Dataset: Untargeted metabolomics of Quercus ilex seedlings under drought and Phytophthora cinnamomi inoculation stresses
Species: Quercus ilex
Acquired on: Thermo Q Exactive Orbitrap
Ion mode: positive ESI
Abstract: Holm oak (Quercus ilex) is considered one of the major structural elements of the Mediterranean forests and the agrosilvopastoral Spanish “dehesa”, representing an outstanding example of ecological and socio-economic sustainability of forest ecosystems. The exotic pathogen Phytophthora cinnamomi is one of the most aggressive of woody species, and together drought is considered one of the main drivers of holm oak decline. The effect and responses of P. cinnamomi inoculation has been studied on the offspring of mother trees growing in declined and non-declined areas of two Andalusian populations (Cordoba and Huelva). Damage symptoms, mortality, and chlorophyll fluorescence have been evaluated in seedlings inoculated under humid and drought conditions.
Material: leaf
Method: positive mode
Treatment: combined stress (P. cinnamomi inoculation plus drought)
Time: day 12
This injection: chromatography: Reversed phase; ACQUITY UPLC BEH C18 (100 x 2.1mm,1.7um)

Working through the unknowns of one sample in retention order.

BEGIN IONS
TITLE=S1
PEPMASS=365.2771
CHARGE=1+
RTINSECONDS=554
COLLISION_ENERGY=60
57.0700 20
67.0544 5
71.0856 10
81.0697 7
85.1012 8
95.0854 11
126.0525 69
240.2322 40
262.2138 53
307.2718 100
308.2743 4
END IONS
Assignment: By mass alone: 95.0854 C7H11+, 85.1012 C6H13+, 81.0697 C6H9+, 71.0856 C5H11+, 67.0544 C5H7+, 57.0700 C4H9+. Formula candidates: C19H38N2NaO3+ (score 0.29, explains 86%).

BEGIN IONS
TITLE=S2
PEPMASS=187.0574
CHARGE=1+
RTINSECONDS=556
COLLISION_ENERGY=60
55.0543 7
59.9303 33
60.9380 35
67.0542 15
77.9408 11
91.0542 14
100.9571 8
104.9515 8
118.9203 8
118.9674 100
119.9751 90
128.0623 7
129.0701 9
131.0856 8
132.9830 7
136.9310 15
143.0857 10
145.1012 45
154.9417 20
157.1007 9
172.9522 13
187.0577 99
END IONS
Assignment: Reads as inorganic or metal-containing ion. Estimated probability 0.80.

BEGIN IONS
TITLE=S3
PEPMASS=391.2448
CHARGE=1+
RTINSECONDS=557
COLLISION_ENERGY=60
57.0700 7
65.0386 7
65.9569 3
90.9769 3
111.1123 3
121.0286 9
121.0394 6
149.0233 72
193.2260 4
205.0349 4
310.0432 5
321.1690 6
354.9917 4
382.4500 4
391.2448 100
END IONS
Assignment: By mass alone: 65.0386 C5H5+, 57.0700 C4H9+.

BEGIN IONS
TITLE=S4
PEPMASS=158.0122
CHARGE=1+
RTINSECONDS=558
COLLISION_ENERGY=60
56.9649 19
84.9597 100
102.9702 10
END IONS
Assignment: Reads as inorganic or metal-containing ion. Estimated probability 0.80.

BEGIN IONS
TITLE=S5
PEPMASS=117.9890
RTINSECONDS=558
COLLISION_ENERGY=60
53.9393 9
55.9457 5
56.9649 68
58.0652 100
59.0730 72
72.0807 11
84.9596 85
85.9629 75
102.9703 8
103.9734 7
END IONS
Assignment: Reads as inorganic or metal-containing ion. Estimated probability 0.80.

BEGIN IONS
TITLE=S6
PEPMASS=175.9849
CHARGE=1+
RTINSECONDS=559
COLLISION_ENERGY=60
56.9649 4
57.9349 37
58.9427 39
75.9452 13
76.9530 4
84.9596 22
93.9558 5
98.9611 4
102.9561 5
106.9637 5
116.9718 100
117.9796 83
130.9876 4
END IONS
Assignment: Reads as inorganic or metal-containing ion. Estimated probability 0.80.

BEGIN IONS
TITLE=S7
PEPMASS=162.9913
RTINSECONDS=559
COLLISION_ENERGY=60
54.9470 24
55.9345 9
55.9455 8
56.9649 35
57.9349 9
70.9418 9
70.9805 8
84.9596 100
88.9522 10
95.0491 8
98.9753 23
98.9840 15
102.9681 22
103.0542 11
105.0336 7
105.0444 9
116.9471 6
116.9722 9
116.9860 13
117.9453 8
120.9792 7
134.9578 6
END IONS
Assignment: Reads as inorganic or metal-containing ion. Estimated probability 0.80. The spectrum may be mixed.

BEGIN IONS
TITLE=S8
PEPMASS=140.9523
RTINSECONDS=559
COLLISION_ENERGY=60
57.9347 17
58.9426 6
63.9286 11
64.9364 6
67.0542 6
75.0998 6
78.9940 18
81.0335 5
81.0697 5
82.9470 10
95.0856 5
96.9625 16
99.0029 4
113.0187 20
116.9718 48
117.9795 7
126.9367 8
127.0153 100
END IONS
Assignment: Mass differences fit CO2 to 96.9625.

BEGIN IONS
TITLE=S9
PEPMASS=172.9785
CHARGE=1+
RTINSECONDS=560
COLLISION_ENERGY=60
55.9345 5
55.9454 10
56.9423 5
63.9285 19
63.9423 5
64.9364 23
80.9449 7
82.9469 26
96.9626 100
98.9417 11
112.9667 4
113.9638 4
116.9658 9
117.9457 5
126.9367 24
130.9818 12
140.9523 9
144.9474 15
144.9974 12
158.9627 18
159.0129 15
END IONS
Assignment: Reads as inorganic or metal-containing ion. Estimated probability 0.80.

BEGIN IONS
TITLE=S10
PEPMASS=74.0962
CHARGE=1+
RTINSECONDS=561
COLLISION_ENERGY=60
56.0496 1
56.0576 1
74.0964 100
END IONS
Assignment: The ion is C4H12N+. This scan alone may not settle the call.

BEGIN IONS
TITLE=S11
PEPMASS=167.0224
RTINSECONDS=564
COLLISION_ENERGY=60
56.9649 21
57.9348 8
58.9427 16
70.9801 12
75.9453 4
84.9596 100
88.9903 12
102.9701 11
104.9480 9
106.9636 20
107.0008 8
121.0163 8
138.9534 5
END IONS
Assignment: Reads as inorganic or metal-containing ion. Estimated probability 0.80. The spectrum may be mixed.

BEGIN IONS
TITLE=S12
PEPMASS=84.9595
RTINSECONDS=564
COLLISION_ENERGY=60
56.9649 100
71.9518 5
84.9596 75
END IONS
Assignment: Reads as inorganic or metal-containing ion. Estimated probability 0.80.

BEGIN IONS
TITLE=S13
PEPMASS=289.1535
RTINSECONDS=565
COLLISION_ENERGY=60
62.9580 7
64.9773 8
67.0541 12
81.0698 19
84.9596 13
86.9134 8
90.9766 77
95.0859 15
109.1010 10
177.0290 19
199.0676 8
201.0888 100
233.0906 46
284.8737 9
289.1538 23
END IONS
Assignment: The ion is C12H27NaO4P+. Another ion of the same compound would help confirm this. Much of the strong signal is not assigned to this ion.

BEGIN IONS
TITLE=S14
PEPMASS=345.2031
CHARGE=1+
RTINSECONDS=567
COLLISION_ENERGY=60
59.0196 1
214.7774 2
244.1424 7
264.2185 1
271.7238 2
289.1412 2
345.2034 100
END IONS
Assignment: Ion formula probably C19H30NaO4+. Another ion of the same compound would help confirm this. Estimated probability 0.70.
Peak formulas, by exact mass: m/z 345.2034 precursor | m/z 289.1412 C15H22NaO4+ loss of C4H8 | m/z 244.1424 C14H21NaO2+•

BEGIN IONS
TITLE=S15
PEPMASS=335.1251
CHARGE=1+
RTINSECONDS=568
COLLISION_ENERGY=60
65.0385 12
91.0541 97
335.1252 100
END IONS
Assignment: Likely Benzyl butyl phthalate, CCCCOC(=O)c1ccccc1C(=O)OCc1ccccc1 or a close isomer (C19H20O4, [M+Na]+). Class: Benzene and substituted derivatives. Another ion of the same compound would help confirm this. Estimated probability 0.80.
Peak formulas, by exact mass: m/z 335.1252 precursor | m/z 91.0541 C7H7+ | m/z 65.0385 C5H5+
